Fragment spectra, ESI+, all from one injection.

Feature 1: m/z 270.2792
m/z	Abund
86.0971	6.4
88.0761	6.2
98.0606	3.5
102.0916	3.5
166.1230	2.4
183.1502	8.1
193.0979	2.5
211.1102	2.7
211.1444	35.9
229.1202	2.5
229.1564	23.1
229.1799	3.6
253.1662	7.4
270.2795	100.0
Best ion formula, uncertain: C17H36NO+. It comes off at 432 s.

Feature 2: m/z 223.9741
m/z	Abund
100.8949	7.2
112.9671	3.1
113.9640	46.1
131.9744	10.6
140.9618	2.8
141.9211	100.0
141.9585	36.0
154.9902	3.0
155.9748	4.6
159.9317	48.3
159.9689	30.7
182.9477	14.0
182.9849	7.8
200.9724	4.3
Likely inorganic or metal-containing ion. (p = 0.80). It comes off at 471 s.

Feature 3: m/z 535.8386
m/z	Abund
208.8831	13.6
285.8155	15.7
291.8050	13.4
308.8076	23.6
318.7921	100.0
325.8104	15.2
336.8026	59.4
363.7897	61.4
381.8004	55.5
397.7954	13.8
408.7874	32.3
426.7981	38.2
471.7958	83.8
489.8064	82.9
Likely inorganic or metal-containing ion. (p = 0.80). It comes off at 422 s.

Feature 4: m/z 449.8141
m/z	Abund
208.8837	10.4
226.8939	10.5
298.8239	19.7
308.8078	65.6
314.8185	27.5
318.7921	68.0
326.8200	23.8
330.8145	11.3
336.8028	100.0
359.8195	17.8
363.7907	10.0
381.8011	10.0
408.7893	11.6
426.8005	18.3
Likely inorganic or metal-containing ion. (p = 0.80). It comes off at 472 s.

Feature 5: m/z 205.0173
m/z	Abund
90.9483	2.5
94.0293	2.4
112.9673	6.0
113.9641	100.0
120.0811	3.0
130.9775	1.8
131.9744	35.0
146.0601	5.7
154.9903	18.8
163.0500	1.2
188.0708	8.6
Likely inorganic or metal-containing ion. (p = 0.80). It comes off at 477 s.

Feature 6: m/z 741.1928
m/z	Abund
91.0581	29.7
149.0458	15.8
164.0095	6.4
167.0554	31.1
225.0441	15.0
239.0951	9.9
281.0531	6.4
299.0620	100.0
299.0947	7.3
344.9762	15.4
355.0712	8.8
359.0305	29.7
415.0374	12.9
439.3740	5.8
Likely siloxane background ion. (p = 0.95). It comes off at 470 s.

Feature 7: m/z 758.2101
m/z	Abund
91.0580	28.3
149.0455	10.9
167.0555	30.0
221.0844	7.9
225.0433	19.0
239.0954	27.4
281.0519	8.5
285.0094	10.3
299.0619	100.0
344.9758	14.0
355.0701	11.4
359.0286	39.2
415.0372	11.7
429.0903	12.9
Likely siloxane background ion. (p = 0.95). It comes off at 463 s.

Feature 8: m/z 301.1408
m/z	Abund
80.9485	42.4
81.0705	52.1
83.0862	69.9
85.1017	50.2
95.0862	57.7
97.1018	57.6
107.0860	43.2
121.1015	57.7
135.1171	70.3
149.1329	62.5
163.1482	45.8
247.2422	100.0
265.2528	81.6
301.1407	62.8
Small ions: 149.1329 C11H17+, 135.1171 C10H15+, 121.1015 C9H13+, 95.0862 C7H11+, 83.0862 C6H11+. No confident formula. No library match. It comes off at 403 s.

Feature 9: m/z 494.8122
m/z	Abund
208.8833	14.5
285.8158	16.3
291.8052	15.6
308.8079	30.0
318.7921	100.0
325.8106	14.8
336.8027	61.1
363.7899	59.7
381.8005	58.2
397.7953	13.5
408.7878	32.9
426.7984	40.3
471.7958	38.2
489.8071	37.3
Likely inorganic or metal-containing ion. (p = 0.80). It comes off at 479 s.

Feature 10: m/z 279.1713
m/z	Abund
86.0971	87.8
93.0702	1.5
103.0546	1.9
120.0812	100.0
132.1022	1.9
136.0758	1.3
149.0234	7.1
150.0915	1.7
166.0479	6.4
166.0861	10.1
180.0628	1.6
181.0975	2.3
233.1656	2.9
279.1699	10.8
Likely H-Leu-Phe-OH, CC(C)CC(N)C(=O)NC(Cc1ccccc1)C(=O)O or a close isomer (C15H22N2O3, [M+H]+). Likely class: Carboxylic acids and derivatives. (p = 0.74). It comes off at 436 s.
Possible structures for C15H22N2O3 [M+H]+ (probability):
- 0.31 H-Leu-Phe-OH, CC(C)CC(N)C(=O)NC(Cc1ccccc1)C(=O)O
- 0.06 H-Ile-Phe, CCC(C)C(N)C(=O)NC(Cc1ccccc1)C(=O)O
- 0.63 something else

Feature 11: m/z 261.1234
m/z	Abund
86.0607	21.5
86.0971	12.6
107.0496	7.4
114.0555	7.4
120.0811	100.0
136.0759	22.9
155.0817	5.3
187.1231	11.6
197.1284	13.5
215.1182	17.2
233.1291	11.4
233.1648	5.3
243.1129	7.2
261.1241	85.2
Mass differences fit CO to 233.1291, CH2O2 to 215.1182, C2H2O3 to 187.1231. Main product ions: 136.0759 C8H10NO+, 120.0811 C8H10N+, 86.0607 C4H8NO+. Likely cyclo(-L-Phe-D-6-Hyp), O=C1C(Cc2ccccc2)N=C(O)C2(O)CCCN12 or a close isomer (C14H16N2O3, [M+H]+). Likely class: Carboxylic acids and derivatives. (p = 0.71). It comes off at 481 s.
Possible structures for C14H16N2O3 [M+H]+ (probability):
- 0.30 cyclo(Phe-4-Hyp), O=C1C(Cc2ccccc2)N=C(O)C2CC(O)CN12
- 0.22 cyclo(-L-Phe-D-6-Hyp), O=C1C(Cc2ccccc2)N=C(O)C2(O)CCCN12
- 0.08 O=C1NC(Cc2ccccc2)C(=O)N2CCC(O)C12
- 0.06 3S-hydroxylcyclo(S-Pro-S-Phe), O=C1NC(Cc2ccccc2)C(=O)N2C(O)CCC12
- 0.34 something else

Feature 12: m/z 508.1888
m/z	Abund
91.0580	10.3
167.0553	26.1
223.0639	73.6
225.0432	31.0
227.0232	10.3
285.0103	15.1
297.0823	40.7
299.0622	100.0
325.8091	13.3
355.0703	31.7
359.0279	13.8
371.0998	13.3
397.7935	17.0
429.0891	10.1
Likely siloxane background ion. (p = 0.95). It comes off at 413 s.

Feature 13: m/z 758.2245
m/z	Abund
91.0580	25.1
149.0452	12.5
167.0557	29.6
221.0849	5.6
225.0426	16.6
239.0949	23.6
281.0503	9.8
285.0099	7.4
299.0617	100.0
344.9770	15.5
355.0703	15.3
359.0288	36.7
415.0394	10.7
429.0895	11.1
Likely siloxane background ion. (p = 0.95). It comes off at 447 s.

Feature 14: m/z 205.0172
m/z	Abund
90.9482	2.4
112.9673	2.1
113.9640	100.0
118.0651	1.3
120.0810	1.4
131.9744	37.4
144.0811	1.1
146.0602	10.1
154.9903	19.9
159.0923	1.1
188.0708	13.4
Likely inorganic or metal-containing ion. (p = 0.80). It comes off at 440 s.

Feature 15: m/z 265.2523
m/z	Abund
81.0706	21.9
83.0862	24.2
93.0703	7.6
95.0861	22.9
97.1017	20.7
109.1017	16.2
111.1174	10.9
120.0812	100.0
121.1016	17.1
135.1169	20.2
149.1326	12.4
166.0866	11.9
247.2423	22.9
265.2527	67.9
Mass differences fit H2O to 247.2423. Small ions: 135.1169 C10H15+, 97.1017 C7H13+, 95.0861 C7H11+, 83.0862 C6H11+, 81.0706 C6H9+. No confident formula. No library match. It comes off at 425 s.

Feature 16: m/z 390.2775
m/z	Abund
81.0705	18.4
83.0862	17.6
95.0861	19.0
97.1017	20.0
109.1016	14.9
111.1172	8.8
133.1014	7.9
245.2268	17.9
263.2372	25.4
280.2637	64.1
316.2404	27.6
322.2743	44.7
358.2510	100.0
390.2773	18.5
Mass differences fit CH4O to 358.2510. C21H41ClNO3+; most likely C21H40ClNO3 as [M+H]+. No structure assigned. (p = 0.84). It comes off at 479 s.

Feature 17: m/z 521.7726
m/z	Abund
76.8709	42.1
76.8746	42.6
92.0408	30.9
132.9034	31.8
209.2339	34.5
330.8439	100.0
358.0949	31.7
Likely inorganic or metal-containing ion. (p = 0.65). It comes off at 409 s.

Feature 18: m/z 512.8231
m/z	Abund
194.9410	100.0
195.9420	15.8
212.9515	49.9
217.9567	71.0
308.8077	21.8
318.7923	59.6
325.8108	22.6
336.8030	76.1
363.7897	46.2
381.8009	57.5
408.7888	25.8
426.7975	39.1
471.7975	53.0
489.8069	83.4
Likely inorganic or metal-containing ion. (p = 0.80). It comes off at 397 s.

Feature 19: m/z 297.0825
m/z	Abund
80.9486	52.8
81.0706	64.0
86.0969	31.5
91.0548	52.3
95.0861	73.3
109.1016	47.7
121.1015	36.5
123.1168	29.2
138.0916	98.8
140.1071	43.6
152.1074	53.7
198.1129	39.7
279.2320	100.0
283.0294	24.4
Small ions: 95.0861 C7H11+, 91.0548 C7H7+, 86.0969 C5H12N+, 81.0706 C6H9+. No confident formula. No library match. It comes off at 401 s.

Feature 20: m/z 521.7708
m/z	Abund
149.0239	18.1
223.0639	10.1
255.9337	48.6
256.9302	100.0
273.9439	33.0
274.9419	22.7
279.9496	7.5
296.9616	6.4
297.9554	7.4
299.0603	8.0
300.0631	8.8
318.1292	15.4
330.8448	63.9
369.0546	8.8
Likely inorganic or metal-containing ion. (p = 0.80). It comes off at 461 s.

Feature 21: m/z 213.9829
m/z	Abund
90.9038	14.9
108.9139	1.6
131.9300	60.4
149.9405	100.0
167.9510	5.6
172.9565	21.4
Likely inorganic or metal-containing ion. (p = 0.80). It comes off at 432 s.

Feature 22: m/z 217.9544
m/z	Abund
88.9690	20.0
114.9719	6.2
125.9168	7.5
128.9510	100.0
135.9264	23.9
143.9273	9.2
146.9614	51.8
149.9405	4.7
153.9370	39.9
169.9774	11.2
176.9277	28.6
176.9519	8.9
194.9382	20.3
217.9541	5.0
Likely inorganic or metal-containing ion. (p = 0.80). It comes off at 483 s.

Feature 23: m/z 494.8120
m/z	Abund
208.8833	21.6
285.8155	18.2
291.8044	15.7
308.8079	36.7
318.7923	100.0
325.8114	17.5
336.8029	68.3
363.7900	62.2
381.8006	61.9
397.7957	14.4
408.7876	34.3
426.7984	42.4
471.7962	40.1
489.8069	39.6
Likely inorganic or metal-containing ion. (p = 0.80). It comes off at 423 s.

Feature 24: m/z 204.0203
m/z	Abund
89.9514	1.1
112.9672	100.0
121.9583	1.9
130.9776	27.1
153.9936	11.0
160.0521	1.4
Likely inorganic or metal-containing ion. (p = 0.80). It comes off at 483 s.

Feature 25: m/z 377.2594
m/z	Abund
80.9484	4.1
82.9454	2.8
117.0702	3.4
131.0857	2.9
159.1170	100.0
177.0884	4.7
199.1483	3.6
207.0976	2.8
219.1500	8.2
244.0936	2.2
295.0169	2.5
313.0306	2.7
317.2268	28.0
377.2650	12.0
Best ion formula, uncertain: C25H33N2O+. (p = 0.65). It comes off at 400 s.
Possible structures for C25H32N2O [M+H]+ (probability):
- 0.39 1,3-bis[2-(3-prop-1-en-2-ylphenyl)propan-2-yl]urea, C=C(C)c1cccc(C(C)(C)NC(=O)NC(C)(C)c2cccc(C(=C)C)c2)c1
- 0.61 something else

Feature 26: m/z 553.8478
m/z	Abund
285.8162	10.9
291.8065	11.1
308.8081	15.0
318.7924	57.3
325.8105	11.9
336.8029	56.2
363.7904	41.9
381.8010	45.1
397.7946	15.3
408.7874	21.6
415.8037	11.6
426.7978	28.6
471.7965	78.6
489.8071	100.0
Likely inorganic or metal-containing ion. (p = 0.80). It comes off at 474 s.

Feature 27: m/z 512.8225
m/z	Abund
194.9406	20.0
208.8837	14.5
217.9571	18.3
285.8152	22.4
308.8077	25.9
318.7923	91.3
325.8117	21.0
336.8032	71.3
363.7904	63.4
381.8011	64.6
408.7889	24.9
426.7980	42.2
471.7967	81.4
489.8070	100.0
Likely inorganic or metal-containing ion. (p = 0.80). It comes off at 424 s.

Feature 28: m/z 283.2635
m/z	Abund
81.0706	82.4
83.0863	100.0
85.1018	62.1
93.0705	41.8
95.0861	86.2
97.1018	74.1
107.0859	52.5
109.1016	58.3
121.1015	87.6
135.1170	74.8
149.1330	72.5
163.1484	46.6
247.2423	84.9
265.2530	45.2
Mass differences fit H2O to 265.2530, 2 H2O to 247.2423. Small ions: 97.1018 C7H13+, 95.0861 C7H11+, 85.1018 C6H13+, 83.0863 C6H11+, 81.0706 C6H9+. No confident formula. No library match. It comes off at 405 s.

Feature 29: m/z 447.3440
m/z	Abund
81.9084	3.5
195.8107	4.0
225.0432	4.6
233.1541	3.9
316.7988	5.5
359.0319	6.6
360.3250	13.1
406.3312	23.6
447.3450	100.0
Candidate ion formulas, none certain: C23H47N2O6+ 0.22. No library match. It comes off at 436 s.

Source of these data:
Acquired on: Q Exactive
Sample: extract: PPL SPE, acidified to pH 2; run type: medium control; medium: iron-free medium; method: native ESI with post-column iron addition
Dataset: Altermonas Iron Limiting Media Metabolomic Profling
